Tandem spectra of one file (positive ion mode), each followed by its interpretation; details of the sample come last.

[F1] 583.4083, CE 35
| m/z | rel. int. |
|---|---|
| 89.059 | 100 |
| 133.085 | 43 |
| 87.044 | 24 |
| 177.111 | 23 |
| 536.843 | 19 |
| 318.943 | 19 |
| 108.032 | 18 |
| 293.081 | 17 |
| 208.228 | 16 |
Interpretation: No formula scored well. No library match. The spectrum may be mixed. It comes off at 49 s.

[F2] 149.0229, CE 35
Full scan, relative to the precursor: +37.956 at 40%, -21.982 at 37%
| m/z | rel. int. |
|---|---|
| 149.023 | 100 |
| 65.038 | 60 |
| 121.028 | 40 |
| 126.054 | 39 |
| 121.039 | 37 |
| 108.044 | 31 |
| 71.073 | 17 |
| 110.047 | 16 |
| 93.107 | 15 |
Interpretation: The ion is C8H5O3+. It comes off at 56 s.

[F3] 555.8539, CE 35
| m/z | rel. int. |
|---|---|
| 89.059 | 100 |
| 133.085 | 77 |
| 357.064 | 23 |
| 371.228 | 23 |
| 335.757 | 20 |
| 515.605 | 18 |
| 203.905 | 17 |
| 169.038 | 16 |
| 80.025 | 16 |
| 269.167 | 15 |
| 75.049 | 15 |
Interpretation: No formula scored well. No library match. The spectrum may be mixed. It comes off at 63 s.

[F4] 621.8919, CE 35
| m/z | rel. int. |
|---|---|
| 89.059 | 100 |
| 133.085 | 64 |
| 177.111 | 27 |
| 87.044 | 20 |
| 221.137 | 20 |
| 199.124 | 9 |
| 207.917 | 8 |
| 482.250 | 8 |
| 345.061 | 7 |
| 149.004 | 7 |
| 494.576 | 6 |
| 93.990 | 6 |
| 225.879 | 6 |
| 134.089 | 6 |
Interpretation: No formula scored well. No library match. The spectrum may be mixed. It comes off at 79 s.

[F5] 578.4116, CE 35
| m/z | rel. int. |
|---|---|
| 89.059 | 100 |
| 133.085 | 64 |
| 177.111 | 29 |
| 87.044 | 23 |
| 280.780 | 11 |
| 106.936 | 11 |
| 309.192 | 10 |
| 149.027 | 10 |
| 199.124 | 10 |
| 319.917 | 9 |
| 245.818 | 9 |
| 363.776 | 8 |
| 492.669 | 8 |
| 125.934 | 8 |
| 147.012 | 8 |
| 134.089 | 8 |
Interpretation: No formula scored well. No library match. The spectrum may be mixed. It comes off at 91 s.

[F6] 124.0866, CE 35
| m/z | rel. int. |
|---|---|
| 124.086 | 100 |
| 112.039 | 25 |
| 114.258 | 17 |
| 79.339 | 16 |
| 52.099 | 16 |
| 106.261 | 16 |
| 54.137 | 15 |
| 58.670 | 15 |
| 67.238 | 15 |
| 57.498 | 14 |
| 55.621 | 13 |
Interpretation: The ion is C6H10N3+. A better scan would help confirm this. Much of the strong signal is not assigned to this ion. The spectrum may be mixed. It comes off at 94 s.

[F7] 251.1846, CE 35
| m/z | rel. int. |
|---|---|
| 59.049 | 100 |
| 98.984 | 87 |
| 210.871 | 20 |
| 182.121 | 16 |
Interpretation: Ion formula probably C12H27O5+. A better scan would help confirm this. Much of the strong signal is not assigned to this ion. It comes off at 94 s.

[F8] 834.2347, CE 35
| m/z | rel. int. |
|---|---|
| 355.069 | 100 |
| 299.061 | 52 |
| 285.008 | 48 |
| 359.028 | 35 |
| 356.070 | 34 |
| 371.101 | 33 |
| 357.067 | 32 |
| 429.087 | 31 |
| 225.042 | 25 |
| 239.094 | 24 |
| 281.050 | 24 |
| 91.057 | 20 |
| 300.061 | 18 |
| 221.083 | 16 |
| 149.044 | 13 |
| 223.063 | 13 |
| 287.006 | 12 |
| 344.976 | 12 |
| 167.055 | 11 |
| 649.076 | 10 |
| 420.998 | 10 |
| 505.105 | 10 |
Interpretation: No formula scored well. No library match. It comes off at 95 s.

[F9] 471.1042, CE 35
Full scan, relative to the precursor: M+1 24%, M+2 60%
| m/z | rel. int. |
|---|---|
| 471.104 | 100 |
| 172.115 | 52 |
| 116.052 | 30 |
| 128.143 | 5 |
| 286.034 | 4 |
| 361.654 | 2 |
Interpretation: Probably not a sample metabolite as such: aluminium adduct ion, AlC17H25O12Na+. Confidence 0.61. It comes off at 97 s.

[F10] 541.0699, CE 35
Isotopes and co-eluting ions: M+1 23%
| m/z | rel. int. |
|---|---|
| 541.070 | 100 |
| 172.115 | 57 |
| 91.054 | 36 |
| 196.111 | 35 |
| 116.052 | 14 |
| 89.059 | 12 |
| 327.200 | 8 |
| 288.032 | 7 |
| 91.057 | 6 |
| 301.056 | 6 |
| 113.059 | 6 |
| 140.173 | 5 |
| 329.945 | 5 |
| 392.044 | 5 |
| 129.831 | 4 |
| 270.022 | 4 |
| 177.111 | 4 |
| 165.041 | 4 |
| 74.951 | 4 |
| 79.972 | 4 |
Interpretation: No formula scored well. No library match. It comes off at 98 s.

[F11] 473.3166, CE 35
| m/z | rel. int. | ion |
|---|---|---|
| 172.114 | 100 |  |
| 361.191 | 87 | C21H30O3P+ |
| 116.052 | 69 |  |
| 305.129 | 61 | C17H22O3P+ |
| 249.066 | 46 | C13H14O3P+ |
| 417.254 | 45 | C25H38O3P+ |
| 473.316 | 22 | C29H46O3P+ precursor |
| 288.032 | 15 |  |
| 128.142 | 9 |  |
| 174.110 | 8 |  |
| 165.101 | 6 |  |
| 259.099 | 6 |  |
| 367.856 | 6 |  |
| 89.066 | 6 |  |
| 118.048 | 5 |  |
| 265.778 | 5 |  |
| 365.326 | 5 |  |
| 299.245 | 5 |  |
| 86.082 | 5 |  |
Interpretation: Likely formula C29H45O3P ([M+H]+, ion C29H46O3P+). A better scan would help confirm this. Confidence 0.88. The spectrum may be mixed. It comes off at 99 s.
Chance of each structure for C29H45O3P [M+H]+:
  CC(C)(C)c1ccc(OP(C)(=O)Oc2ccc(C(C)(C)C)cc2C(C)(C)C)c(C(C)(C)C)c1 0.22
  bis(2,4-ditert-butylphenyl) methyl phosphite, COP(Oc1ccc(C(C)(C)C)cc1C(C)(C)C)Oc1ccc(C(C)(C)C)cc1C(C)(C)C 0.12
  Cc1cc(C(C)(C)C)c(OP(O)Oc2ccc(C(C)(C)C)cc2C(C)(C)C)c(C(C)(C)C)c1 0.10
  none of these 0.56

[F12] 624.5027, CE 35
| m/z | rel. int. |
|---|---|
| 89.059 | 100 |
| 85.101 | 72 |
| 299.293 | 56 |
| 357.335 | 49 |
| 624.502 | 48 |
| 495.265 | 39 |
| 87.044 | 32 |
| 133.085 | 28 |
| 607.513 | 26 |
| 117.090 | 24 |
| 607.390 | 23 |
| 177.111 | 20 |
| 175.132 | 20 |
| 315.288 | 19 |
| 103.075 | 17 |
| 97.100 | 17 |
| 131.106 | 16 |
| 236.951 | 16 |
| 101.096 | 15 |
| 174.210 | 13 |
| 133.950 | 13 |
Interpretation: Tentative formulas, best first: C33H70NO9+, score 0.54. Assuming C33H70NO9+: fragments: 357.335 C22H45O3+, 315.288 C19H39O3+, 299.293 C19H39O2+, 175.132 C9H19O3+, 131.106 C7H15O2+, 117.090 C6H13O2+, 103.075 C5H11O2+, 101.096 C6H13O+, 97.100 C7H13+, 87.044 C4H7O2+, 85.101 C6H13+. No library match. The spectrum may be mixed. It comes off at 100 s.

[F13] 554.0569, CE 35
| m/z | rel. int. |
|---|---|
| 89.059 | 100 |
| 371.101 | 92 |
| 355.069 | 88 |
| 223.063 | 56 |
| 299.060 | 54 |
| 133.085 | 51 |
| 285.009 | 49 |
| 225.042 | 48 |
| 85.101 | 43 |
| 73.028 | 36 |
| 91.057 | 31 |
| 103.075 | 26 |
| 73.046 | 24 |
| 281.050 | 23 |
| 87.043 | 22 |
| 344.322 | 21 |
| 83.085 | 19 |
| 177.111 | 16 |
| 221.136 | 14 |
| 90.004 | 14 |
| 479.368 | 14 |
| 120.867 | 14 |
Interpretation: No formula scored well. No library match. The spectrum may be mixed. It comes off at 100 s.

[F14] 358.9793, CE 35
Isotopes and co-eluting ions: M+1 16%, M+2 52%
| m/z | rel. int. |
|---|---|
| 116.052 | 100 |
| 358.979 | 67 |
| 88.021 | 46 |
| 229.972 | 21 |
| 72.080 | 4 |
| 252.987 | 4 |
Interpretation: Probably not a sample metabolite as such: aluminium adduct ion, AlC15H8O7S+. Confidence 0.62. It comes off at 102 s.

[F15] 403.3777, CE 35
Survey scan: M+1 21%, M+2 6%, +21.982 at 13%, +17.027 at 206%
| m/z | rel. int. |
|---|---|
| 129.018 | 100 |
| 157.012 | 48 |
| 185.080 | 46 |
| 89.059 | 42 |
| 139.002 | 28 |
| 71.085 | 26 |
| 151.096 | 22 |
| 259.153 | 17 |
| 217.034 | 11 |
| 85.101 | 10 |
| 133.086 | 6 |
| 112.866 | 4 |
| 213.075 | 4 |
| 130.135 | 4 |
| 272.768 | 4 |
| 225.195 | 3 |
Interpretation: Likely formula C24H50O4 ([M+H]+, ion C24H51O4+). It comes off at 102 s.

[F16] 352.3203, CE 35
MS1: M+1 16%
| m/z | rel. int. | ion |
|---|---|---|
| 335.294 | 100 | C22H39O2+ |
| 81.069 | 87 | C6H9+ |
| 95.085 | 83 | C7H11+ |
| 67.054 | 50 | C5H7+ |
| 109.101 | 38 | C8H13+ |
| 123.116 | 28 | C9H15+ |
| 69.069 | 25 | C5H9+ |
| 317.283 | 22 | C22H37O+ |
| 83.085 | 20 | C6H11+ |
| 97.101 | 18 | C7H13+ |
| 352.320 | 17 | C22H42NO2+ precursor |
| 71.085 | 13 | C5H11+ |
| 93.069 | 12 | C7H9+ |
| 79.054 | 11 | C6H7+ |
| 135.116 | 11 | C10H15+ |
| 142.158 | 9 |  |
| 121.101 | 9 | C9H13+ |
| 307.298 | 8 | C21H39O+ |
| 137.132 | 8 | C10H17+ |
| 83.049 | 7 | C5H7O+ |
| 149.132 | 6 | C11H17+ |
| 107.085 | 6 | C8H11+ |
Interpretation: Likely formula C22H38O2 ([M+NH4]+, ion C22H42NO2+). Confidence 0.90. It comes off at 103 s.

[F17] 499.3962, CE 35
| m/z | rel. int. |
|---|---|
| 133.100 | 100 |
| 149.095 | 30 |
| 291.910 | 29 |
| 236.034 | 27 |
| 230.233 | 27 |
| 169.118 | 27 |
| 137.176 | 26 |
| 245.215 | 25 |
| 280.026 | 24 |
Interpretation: No formula scored well. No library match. It comes off at 103 s.

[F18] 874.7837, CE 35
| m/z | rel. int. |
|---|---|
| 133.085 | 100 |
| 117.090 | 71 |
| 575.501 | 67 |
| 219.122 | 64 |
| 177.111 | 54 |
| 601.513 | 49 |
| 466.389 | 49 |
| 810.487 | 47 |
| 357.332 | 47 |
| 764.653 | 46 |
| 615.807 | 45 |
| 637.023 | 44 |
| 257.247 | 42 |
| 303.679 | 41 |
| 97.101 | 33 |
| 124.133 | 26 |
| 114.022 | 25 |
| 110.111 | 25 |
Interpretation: Likely formula C55H100O6 ([M+NH4]+, ion C55H104NO6+). It comes off at 103 s.

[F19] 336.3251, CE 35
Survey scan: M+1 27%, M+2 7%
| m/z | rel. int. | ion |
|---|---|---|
| 89.059 | 100 |  |
| 151.096 | 84 |  |
| 81.069 | 74 | C6H9+ |
| 95.085 | 69 | C7H11+ |
| 319.299 | 68 | C22H39O+ |
| 69.069 | 61 | C5H9+ |
| 71.085 | 52 | C5H11+ |
| 67.054 | 48 | C5H7+ |
| 109.101 | 45 | C8H13+ |
| 83.085 | 45 | C6H11+ |
| 97.101 | 30 | C7H13+ |
| 301.288 | 27 | C22H37+ |
| 85.101 | 27 | C6H13+ |
| 336.325 | 27 | C22H42NO+ precursor |
| 93.069 | 24 | C7H9+ |
| 121.101 | 22 | C9H13+ |
| 123.116 | 20 | C9H15+ |
| 133.085 | 20 |  |
| 135.116 | 19 | C10H15+ |
| 107.085 | 17 | C8H11+ |
| 147.116 | 15 | C11H15+ |
| 133.101 | 15 | C10H13+ |
Interpretation: Ion formula probably C22H42NO+. Confidence 0.87. It comes off at 105 s.

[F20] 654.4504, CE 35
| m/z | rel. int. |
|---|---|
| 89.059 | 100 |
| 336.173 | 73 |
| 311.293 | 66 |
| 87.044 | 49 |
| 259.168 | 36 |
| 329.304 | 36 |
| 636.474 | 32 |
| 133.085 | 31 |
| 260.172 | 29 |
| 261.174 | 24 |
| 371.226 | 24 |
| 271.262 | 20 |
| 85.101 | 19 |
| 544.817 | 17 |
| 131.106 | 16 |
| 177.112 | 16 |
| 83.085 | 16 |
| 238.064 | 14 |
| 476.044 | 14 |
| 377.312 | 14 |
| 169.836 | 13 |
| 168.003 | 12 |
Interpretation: No formula scored well. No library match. The spectrum may be mixed. It comes off at 105 s.

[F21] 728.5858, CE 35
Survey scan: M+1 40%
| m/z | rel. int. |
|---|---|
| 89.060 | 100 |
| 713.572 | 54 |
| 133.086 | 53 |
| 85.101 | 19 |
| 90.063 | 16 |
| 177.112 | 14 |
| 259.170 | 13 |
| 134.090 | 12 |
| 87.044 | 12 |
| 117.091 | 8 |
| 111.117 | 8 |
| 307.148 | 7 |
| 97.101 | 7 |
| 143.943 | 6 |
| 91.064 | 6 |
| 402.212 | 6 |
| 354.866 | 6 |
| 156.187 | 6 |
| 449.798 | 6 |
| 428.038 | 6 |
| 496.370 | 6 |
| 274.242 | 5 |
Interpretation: The ion is C38H82NO11+. A better scan would help confirm this. It comes off at 107 s.

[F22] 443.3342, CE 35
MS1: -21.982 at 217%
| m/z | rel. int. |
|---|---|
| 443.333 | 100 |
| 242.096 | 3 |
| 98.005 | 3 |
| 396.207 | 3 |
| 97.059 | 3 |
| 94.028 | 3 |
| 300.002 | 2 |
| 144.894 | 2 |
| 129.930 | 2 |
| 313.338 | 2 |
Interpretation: Ion formula probably C23H48NaO6+. This ion alone may not settle the call. It comes off at 107 s.

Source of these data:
Organism or sample type: Homo sapiens
Instrument: Obitrap ID-X Tribrid
Material: tibial bone
Decomposition stage: Skeletonised
Method: HILIC, positive ESI, metabolomics
Clinical group: deceased body donor
Time: 834 days post-mortem
Dataset: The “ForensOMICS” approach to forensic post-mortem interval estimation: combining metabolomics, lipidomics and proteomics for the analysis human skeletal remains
